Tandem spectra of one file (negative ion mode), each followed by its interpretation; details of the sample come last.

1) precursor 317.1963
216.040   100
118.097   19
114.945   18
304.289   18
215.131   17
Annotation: Ion formula probably C16H29O6-. This scan alone may not settle the call. Some main peaks are unassigned, so the spectrum may be mixed.

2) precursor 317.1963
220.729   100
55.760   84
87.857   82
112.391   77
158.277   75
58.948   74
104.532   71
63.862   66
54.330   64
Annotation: Ion formula probably C16H29O6-. This scan alone may not settle the call. Some main peaks are unassigned, so the spectrum may be mixed.

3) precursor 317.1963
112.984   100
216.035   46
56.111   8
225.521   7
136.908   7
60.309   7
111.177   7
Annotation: Ion formula probably C16H29O6-. This scan alone may not settle the call. Some main peaks are unassigned, so the spectrum may be mixed.

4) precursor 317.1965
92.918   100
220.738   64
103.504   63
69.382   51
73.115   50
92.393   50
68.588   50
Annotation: Ion formula probably C16H29O6-. This scan alone may not settle the call. Some main peaks are unassigned, so the spectrum may be mixed.

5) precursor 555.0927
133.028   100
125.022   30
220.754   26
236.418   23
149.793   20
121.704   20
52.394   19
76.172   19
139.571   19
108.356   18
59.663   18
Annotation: The ion is C30H19O11-. This scan alone may not settle the call. Some main peaks are unassigned, so the spectrum may be mixed.

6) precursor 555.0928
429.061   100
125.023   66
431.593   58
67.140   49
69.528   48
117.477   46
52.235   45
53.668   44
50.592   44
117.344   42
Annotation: The ion is C30H19O11-. Some main peaks are unassigned, so the spectrum may be mixed.
